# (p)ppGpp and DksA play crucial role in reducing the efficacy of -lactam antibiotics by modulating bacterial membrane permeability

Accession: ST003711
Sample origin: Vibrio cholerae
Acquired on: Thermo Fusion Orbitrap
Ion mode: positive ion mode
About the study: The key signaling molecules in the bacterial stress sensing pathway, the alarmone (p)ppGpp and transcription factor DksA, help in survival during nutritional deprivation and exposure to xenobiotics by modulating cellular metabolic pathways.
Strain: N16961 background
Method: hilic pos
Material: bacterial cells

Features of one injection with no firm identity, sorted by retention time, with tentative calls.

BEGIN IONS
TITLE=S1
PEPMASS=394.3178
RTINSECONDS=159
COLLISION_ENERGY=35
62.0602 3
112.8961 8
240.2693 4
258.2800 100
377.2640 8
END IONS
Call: Tentative formulas, best first: C20H44NO6+ (score 0.16, explains 65%).

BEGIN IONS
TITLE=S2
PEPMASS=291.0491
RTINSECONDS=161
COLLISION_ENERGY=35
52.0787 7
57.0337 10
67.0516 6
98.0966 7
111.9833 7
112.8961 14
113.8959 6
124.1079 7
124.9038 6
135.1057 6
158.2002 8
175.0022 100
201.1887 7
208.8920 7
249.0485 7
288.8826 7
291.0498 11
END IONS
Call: Tentative formulas, best first: C8H12N4O6P+ (score 0.25, explains 31%).

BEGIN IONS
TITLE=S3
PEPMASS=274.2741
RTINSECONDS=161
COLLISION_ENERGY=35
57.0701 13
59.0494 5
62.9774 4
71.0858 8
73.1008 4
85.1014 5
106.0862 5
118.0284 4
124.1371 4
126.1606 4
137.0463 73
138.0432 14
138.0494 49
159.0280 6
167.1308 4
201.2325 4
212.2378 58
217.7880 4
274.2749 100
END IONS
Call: Best ion formula, uncertain: C16H36NO2+.

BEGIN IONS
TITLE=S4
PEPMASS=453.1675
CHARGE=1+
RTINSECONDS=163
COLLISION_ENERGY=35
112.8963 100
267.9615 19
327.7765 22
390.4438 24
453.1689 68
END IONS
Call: Best ion formula, uncertain: C24H30KO6+. Another ion of the same compound would help confirm this. Some main peaks are unassigned, so the spectrum may be mixed.

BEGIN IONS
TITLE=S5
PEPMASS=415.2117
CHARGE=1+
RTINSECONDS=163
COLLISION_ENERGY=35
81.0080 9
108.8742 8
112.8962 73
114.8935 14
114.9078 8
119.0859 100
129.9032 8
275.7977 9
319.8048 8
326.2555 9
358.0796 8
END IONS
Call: Best ion formula, uncertain: C24H31O6+. This scan alone may not settle the call. The spectrum may be mixed.
Peaks:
- 119.0859: C9H11+
Chance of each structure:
- CCc1ccc(C2OC3COC(c4ccc(CC)cc4)OC3C(C(O)CO)O2)cc1 as [M+H]+, p=17%
- Schizandrin, COc1cc2c(c(OC)c1OC)-c1c(cc(OC)c(OC)c1OC)CC(C)(O)C(C)C2 as [M+H-H2O]+, p=15%
- Dimethyldibenzylidene sorbitol, Cc1ccc(C2OC3COC(c4ccc(C)c(C)c4)OC3C(C(O)CO)O2)cc1C as [M+H]+, p=11%
- something else, p=57%

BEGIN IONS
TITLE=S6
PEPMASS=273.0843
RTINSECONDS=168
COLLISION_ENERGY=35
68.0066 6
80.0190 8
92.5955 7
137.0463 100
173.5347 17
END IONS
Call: Best ion formula, uncertain: C10H9N8O2+.
Peaks:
- 137.0463: C5H5N4O+

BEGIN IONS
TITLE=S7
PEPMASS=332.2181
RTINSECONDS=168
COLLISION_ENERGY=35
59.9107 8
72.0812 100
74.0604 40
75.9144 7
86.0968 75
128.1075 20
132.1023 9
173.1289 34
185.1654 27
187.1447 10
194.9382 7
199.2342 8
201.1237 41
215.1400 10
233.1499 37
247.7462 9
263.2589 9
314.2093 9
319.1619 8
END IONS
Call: Ion C15H30N3O5+, likely [M+H]+ of C15H29N3O5; structure open.
Peaks:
- 72.0812: C4H10N+
- 74.0604: C3H8NO+
- 86.0968: C5H12N+
- 128.1075: C7H14NO+
- 132.1023: C6H14NO2+
- 173.1289: C8H17N2O2+
- 185.1654: C10H21N2O+
- 187.1447: C9H19N2O2+
- 201.1237: C9H17N2O3+
- 215.1400: C10H19N2O3+
- 233.1499: C10H21N2O4+
- 314.2093: C15H28N3O4+
Chance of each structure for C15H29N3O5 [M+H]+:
- Leu-Thr-Val, CC(C)CC(N)C(=O)NC(C(=O)NC(C(=O)O)C(C)C)C(C)O, p=7%
- Val-Thr-Leu, CC(C)CC(NC(=O)C(NC(=O)C(N)C(C)C)C(C)O)C(=O)O, p=7%
- something else, p=86%

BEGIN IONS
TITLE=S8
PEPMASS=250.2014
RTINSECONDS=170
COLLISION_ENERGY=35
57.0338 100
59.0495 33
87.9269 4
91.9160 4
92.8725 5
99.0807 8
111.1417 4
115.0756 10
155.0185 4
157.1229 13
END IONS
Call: Best ion formula, uncertain: C12H28NO4+.
Peaks:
- 57.0338: C3H5O+
- 59.0495: C3H7O+
- 99.0807: C6H11O+
- 115.0756: C6H11O2+
- 157.1229: C9H17O2+
Chance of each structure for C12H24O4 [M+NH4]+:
- C=CCOCC(C)OCC(C)OCC(C)O, p=31%
- 2-[2-(2-prop-2-enoxypropoxy)propoxy]propan-1-ol, C=CCOC(C)COC(C)COC(C)CO, p=5%
- something else, p=64%

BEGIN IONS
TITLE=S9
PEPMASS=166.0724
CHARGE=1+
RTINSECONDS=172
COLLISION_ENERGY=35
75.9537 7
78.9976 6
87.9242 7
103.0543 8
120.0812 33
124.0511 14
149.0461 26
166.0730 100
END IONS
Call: [M+H]+ of C6H7N5O; best candidate, uncertain: 7-MeG, Cn1cnc2nc(N)nc(O)c21.

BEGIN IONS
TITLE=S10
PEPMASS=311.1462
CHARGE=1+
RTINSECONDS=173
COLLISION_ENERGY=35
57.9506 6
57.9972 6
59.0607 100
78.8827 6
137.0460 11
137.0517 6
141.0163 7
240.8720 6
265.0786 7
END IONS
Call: Unknown.

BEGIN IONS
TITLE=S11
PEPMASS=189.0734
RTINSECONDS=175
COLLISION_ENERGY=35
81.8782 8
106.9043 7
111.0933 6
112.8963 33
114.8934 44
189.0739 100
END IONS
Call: Best ion formula, uncertain: C6H14NaO5+. Another ion of the same compound would help confirm this.

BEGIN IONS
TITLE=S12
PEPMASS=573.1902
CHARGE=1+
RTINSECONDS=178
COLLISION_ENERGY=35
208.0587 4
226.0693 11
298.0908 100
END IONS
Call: Ion C22H34N2NaO14+, likely [2M+Na]+ of C11H17NO7; structure open. Another ion of the same compound would help confirm this.
Peaks:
- 208.0587: C8H11NNaO4+
- 226.0693: C8H13NNaO5+
- 298.0908: C11H17NNaO7+

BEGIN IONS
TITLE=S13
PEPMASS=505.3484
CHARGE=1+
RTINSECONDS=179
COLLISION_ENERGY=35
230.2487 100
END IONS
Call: Tentative formulas, best first: C25H49N2O8+ (score 0.85, explains 93%).

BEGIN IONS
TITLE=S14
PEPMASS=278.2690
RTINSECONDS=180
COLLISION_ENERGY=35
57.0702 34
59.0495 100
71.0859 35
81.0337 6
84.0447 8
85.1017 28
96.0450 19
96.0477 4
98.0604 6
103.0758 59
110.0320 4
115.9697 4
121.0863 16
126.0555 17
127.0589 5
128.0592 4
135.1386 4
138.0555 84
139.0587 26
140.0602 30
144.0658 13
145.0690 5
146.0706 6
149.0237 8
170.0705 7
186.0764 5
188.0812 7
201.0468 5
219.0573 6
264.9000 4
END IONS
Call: Tentatively 1-[2-(2-methoxyethoxy)ethoxy]decane, CCCCCCCCCCOCCOCCOC or a related isomer (C15H32O3, [M+NH4]+). The spectrum may be mixed.
Peaks:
- 57.0702: C4H9+
- 59.0495: C3H7O+
- 71.0859: C5H11+
- 85.1017: C6H13+
- 103.0758: C5H11O2+
- 121.0863: C5H13O3+
Chance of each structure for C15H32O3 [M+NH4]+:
- 1-[2-(2-methoxyethoxy)ethoxy]decane, CCCCCCCCCCOCCOCCOC, p=63%
- something else, p=37%

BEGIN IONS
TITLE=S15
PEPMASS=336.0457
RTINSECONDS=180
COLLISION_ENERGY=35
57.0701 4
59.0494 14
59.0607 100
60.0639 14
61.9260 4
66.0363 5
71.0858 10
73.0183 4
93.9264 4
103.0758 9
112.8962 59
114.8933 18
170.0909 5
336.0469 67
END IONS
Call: Best ion formula, uncertain: C11H16KNNaO7+. Another ion of the same compound would help confirm this. Some main peaks are unassigned, so the spectrum may be mixed.

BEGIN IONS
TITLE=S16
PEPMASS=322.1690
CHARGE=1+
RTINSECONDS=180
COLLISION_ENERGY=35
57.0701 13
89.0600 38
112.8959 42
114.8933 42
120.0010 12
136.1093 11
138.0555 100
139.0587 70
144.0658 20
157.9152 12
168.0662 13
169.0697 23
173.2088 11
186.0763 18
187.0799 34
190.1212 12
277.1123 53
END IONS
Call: Composition C13H25N2O7+; not identified further. The selected precursor is its M+1 isotope peak.
